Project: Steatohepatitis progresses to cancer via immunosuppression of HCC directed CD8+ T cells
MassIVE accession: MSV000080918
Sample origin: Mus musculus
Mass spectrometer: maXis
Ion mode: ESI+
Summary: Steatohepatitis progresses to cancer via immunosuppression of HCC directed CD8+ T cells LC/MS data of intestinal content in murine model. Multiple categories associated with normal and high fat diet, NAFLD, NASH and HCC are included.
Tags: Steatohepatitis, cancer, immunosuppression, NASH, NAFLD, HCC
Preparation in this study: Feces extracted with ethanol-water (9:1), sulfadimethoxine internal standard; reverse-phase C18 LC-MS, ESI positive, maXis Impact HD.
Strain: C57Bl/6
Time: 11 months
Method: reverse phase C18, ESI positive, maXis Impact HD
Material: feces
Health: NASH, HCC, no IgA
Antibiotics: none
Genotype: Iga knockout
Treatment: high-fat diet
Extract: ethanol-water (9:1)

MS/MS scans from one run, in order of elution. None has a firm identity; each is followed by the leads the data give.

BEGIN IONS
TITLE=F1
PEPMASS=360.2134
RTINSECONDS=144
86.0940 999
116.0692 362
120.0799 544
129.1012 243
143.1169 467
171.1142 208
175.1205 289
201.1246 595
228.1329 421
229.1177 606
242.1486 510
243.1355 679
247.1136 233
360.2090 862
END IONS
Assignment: By mass alone: 120.0799 C8H10N+. Possible markers: 120.0799 (phenylalanine immonium).

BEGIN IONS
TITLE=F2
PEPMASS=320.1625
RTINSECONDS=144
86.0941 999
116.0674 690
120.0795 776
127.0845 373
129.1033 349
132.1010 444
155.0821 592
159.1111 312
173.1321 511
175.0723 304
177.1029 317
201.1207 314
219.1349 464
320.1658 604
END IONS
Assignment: By mass alone: 173.1321 C13H17+.

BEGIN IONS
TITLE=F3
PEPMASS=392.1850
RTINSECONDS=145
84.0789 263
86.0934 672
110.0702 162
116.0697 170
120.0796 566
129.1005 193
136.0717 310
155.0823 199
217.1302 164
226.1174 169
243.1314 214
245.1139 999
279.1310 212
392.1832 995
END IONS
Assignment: Tentative composition C24H26NO4+. May be an in-source fragment.

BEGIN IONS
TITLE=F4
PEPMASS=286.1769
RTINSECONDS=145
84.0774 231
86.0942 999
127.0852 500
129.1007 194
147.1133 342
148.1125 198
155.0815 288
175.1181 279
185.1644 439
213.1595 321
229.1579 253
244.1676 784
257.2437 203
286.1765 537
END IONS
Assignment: Ion formula C13H24N3O4+; adduct and structure open. A better scan would help confirm this.

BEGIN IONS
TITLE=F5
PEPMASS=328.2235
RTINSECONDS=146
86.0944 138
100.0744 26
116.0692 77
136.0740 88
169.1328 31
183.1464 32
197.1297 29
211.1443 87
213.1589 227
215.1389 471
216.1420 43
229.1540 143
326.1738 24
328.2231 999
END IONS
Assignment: [M+H]+ of C16H29N3O4; a weak lead is Ile-Pro-Val, CCC(C)C(N)C(=O)N1CCCC1C(=O)NC(C(=O)O)C(C)C or something close to it.
Structure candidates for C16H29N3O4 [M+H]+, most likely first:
  Ile-Pro-Val, CCC(C)C(N)C(=O)N1CCCC1C(=O)NC(C(=O)O)C(C)C: 14%
  Leu-Pro-Val, CC(C)CC(N)C(=O)N1CCCC1C(=O)NC(C(=O)O)C(C)C: 6%
  Leu-Val-Pro, CC(C)CC(N)C(=O)NC(C(=O)N1CCCC1C(=O)O)C(C)C: 3%
  none of these: 77%
Peak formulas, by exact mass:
  328.2231 = C16H30N3O4+ precursor
  229.1540 = C11H21N2O3+
  215.1389 = C10H19N2O3+
  213.1589 = C11H21N2O2+
  211.1443 = C11H19N2O2+
  169.1328 = C9H17N2O+

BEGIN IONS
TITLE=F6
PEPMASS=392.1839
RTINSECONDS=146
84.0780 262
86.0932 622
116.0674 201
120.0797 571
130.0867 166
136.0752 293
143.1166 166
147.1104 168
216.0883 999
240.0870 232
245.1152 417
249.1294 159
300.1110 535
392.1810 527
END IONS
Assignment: By mass alone: 136.0752 C8H10NO+, 120.0797 C8H10N+. Possible markers: 136.0752 (tyrosine immonium), 120.0797 (phenylalanine immonium).

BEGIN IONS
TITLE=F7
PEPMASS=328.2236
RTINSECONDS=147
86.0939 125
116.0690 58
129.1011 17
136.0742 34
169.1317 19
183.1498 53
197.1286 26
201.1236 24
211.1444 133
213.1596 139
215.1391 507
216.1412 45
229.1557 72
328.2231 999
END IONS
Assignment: [M+H]+ of C16H29N3O4; a weak lead is Ile-Pro-Val, CCC(C)C(N)C(=O)N1CCCC1C(=O)NC(C(=O)O)C(C)C or something close to it.
Structure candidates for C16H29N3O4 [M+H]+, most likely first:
  Ile-Pro-Val, CCC(C)C(N)C(=O)N1CCCC1C(=O)NC(C(=O)O)C(C)C: 14%
  Leu-Pro-Val, CC(C)CC(N)C(=O)N1CCCC1C(=O)NC(C(=O)O)C(C)C: 6%
  Leu-Val-Pro, CC(C)CC(N)C(=O)NC(C(=O)N1CCCC1C(=O)O)C(C)C: 3%
  none of these: 77%
Peak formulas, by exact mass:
  328.2231 = C16H30N3O4+ precursor
  229.1557 = C14H19N3+•
  215.1391 = C10H19N2O3+
  213.1596 = C11H21N2O2+
  211.1444 = C11H19N2O2+
  201.1236 = C9H17N2O3+
  197.1286 = C10H17N2O2+

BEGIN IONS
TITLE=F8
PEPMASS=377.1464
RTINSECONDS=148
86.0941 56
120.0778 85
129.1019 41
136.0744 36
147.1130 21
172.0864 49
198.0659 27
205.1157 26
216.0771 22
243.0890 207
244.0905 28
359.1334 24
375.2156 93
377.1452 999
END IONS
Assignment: Likely Riboflavin, Cc1cc2nc3c(=O)[nH]c(=O)nc-3n(CC(O)C(O)C(O)CO)c2cc1C (C17H20N4O6, [M+H]+). Likely class: Pteridines and derivatives.
Structure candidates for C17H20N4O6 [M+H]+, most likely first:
  Riboflavin, Cc1cc2nc3c(=O)[nH]c(=O)nc-3n(CC(O)C(O)C(O)CO)c2cc1C: 83%
  none of these: 17%
Peak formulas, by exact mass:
  377.1452 = C17H21N4O6+ precursor
  359.1334 = C17H19N4O5+
  243.0890 = C14H13NO3+•
  198.0659 = C11H8N3O+
  172.0864 = C10H10N3+
  147.1130 = C6H15N2O2+
  136.0744 = C8H10NO+
  129.1019 = C6H13N2O+

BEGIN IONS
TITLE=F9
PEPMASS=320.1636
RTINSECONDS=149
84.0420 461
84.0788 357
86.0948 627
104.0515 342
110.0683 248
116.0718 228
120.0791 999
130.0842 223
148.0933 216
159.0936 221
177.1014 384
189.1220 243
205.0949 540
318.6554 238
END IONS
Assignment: Ion formula C13H26N3O4S+; adduct and structure open. A better scan would help confirm this.

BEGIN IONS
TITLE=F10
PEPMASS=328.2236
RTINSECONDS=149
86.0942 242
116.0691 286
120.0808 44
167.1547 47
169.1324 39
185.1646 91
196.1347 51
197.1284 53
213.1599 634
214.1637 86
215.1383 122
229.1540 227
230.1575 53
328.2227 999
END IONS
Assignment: C16H30N3O4+; most likely C16H29N3O4 as [M+H]+. No structure assigned. A better scan would help confirm this.
Peak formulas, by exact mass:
  328.2227 = C16H30N3O4+ precursor
  229.1540 = C11H21N2O3+
  215.1383 = C10H19N2O3+
  213.1599 = C11H21N2O2+
  197.1284 = C10H17N2O2+
  185.1646 = C10H21N2O+
  169.1324 = C9H17N2O+
  167.1547 = C10H19N2+
  120.0808 = C8H10N+

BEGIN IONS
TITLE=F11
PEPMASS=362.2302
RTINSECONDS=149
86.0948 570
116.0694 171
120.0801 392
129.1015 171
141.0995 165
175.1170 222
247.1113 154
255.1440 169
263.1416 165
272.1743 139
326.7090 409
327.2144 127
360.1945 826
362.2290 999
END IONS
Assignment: By mass alone: 120.0801 C8H10N+. Possible markers: 120.0801 (phenylalanine immonium).

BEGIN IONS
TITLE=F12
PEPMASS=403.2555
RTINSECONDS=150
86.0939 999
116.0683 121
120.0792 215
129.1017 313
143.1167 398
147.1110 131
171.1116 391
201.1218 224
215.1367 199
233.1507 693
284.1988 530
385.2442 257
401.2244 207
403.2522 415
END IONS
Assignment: C18H35N4O6+; most likely C18H34N4O6 as [M+H]+. No structure assigned.

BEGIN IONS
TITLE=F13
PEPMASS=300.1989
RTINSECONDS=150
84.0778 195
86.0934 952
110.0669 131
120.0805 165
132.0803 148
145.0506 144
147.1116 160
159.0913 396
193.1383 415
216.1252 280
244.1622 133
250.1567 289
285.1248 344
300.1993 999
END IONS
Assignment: By mass alone: 147.1116 C6H15N2O2+.

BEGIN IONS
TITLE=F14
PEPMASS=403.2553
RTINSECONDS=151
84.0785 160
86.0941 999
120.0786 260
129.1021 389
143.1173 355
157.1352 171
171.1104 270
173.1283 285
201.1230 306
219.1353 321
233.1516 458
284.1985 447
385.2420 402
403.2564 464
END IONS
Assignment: C18H35N4O6+; most likely C18H34N4O6 as [M+H]+. No structure assigned.
Peak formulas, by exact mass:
  403.2564 = C18H35N4O6+ precursor
  385.2420 = C18H33N4O5+
  219.1353 = C12H17N3O+•
  201.1230 = C9H17N2O3+
  173.1283 = C8H17N2O2+
  143.1173 = C7H15N2O+
  129.1021 = C6H13N2O+

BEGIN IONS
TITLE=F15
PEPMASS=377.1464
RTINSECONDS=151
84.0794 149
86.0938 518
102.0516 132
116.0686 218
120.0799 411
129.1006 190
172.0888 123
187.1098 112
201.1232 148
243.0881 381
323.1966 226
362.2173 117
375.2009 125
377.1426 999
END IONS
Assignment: Ion formula C17H21N4O6+; adduct and structure open. A better scan would help confirm this.

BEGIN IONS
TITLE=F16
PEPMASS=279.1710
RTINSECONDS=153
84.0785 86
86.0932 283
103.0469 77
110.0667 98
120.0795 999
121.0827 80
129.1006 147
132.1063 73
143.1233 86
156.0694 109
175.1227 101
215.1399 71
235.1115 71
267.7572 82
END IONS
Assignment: C15H23N2O3+; most likely C15H22N2O3 as [M+H]+. No structure assigned. Likely class: Carboxylic acids and derivatives.
Peak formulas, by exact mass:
  175.1227 = C11H15N2+
  120.0795 = C8H10N+

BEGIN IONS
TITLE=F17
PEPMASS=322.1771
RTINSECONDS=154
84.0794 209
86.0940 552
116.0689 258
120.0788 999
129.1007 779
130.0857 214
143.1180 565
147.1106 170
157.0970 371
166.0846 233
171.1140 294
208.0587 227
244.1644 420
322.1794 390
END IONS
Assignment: Ion formula C16H24N3O4+; adduct and structure open. A better scan would help confirm this.

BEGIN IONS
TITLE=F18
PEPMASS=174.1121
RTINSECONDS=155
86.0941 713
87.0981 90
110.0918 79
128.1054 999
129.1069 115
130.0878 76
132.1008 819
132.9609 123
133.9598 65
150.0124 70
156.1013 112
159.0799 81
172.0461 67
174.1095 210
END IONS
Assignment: Ion formula C8H16NO3+; adduct and structure open. A better scan would help confirm this.

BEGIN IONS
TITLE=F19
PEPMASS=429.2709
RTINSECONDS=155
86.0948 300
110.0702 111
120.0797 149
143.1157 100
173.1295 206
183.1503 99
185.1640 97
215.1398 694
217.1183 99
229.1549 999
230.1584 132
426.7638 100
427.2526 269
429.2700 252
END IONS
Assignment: Tentative composition C20H37N4O6+.

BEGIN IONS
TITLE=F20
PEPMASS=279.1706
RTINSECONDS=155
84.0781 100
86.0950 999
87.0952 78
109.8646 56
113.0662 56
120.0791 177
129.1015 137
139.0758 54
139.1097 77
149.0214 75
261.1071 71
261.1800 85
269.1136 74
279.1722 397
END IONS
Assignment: C15H23N2O3+; most likely C15H22N2O3 as [M+H]+. No structure assigned.

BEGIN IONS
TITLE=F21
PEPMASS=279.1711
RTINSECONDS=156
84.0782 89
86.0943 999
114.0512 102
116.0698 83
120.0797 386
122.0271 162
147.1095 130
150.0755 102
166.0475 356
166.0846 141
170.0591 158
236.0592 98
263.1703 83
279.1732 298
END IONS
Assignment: Tentative composition C15H23N2O3+. Much of the strong signal is not assigned to this ion.

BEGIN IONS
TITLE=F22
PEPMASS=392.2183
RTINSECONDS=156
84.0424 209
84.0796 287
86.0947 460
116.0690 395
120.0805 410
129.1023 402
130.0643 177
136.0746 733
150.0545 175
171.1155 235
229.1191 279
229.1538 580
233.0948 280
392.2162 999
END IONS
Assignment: Tentative composition C20H30N3O5+.
Structure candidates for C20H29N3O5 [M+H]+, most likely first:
  Leu-Tyr-Pro, CC(C)CC(N)C(=O)NC(Cc1ccc(O)cc1)C(=O)N1CCCC1C(=O)O: 15%
  Ile-Tyr-Pro, CCC(C)C(N)C(=O)NC(Cc1ccc(O)cc1)C(=O)N1CCCC1C(=O)O: 10%
  Tyr-Leu-Pro, CC(C)CC(NC(=O)C(N)Cc1ccc(O)cc1)C(=O)N1CCCC1C(=O)O: 9%
  Tyr-Ile-Pro, CCC(C)C(NC(=O)C(N)Cc1ccc(O)cc1)C(=O)N1CCCC1C(=O)O: 4%
  none of these: 62%
Peak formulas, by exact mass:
  392.2162 = C20H30N3O5+ precursor
  233.0948 = C17H13O+
  229.1538 = C11H21N2O3+
  171.1155 = C13H15+
  150.0545 = C8H8NO2+
  136.0746 = C8H10NO+
  130.0643 = C9H8N+
  129.1023 = C6H13N2O+
  120.0805 = C8H10N+
  84.0796 = C5H10N+

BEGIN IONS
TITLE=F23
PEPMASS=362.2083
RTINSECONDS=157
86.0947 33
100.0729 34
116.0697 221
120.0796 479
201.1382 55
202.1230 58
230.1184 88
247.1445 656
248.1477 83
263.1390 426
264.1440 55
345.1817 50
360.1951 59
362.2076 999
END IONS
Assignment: [M+H]+ of C19H27N3O4; a weak lead is Val-Phe-Pro, CC(C)C(N)C(=O)NC(Cc1ccccc1)C(=O)N1CCCC1C(=O)O or something close to it. Likely class: Carboxylic acids and derivatives.
Peak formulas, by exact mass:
  362.2076 = C19H28N3O4+ precursor
  263.1390 = C14H19N2O3+
  247.1445 = C14H19N2O2+
  202.1230 = C13H16NO+
  201.1382 = C13H17N2+
  120.0796 = C8H10N+
  116.0697 = C5H10NO2+

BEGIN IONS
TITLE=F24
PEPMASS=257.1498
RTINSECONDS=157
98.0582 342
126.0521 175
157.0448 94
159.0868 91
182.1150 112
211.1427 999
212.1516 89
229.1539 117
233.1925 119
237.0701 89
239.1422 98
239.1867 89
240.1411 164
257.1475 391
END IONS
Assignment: C12H21N2O4+; most likely C12H20N2O4 as [M+H]+. No structure assigned. Likely class: Carboxylic acids and derivatives.
Structure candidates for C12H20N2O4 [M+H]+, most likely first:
  2-amino-3-(4-hexyl-3-oxo-1,2-oxazol-5-yl)propanoic acid, CCCCCCc1c(CC(N)C(=O)O)o[nH]c1=O: 19%
  none of these: 81%
Peak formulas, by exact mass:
  257.1475 = C12H21N2O4+ precursor
  229.1539 = C11H21N2O3+
  211.1427 = C11H19N2O2+

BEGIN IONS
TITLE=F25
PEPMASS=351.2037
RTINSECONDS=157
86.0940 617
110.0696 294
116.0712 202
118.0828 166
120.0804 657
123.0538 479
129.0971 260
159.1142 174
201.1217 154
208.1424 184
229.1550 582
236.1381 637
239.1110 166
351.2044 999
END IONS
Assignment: By mass alone: 120.0804 C8H10N+. Possible markers: 120.0804 (phenylalanine immonium).

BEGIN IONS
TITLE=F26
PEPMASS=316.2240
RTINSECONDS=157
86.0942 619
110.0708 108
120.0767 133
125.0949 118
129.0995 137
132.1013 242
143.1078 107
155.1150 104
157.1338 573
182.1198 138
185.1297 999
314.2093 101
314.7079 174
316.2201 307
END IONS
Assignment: Tentative composition C15H30N3O4+. A better scan would help confirm this.

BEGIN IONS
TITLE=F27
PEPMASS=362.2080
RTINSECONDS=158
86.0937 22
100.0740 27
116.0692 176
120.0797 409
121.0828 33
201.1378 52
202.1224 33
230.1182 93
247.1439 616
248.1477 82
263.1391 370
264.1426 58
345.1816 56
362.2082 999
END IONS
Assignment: [M+H]+ of C19H27N3O4; a weak lead is Val-Phe-Pro, CC(C)C(N)C(=O)NC(Cc1ccccc1)C(=O)N1CCCC1C(=O)O or something close to it. Likely class: Carboxylic acids and derivatives.
Peak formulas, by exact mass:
  362.2082 = C19H28N3O4+ precursor
  263.1391 = C14H19N2O3+
  247.1439 = C14H19N2O2+
  202.1224 = C13H16NO+
  201.1378 = C13H17N2+
  120.0797 = C8H10N+

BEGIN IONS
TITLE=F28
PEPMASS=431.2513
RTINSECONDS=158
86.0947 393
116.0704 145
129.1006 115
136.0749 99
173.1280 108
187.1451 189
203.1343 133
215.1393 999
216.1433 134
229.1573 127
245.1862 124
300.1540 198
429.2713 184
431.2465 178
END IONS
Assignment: Tentative composition C19H35N4O7+. A better scan would help confirm this.
Peak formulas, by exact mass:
  431.2465 = C19H35N4O7+ precursor
  300.1540 = C13H22N3O5+
  245.1862 = C12H25N2O3+
  229.1573 = C16H21O+
  215.1393 = C10H19N2O3+
  173.1280 = C8H17N2O2+
  136.0749 = C8H10NO+
  116.0704 = C5H10NO2+

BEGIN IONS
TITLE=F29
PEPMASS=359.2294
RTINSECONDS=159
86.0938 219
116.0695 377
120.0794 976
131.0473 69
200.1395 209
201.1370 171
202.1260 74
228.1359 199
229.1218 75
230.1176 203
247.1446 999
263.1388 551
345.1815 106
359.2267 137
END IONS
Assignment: Tentative composition C16H31N4O5+.
Peak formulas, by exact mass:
  359.2267 = C16H31N4O5+ precursor
  263.1388 = C14H19N2O3+
  247.1446 = C14H19N2O2+
  230.1176 = C14H16NO2+
  200.1395 = C9H18N3O2+
  116.0695 = C5H10NO2+
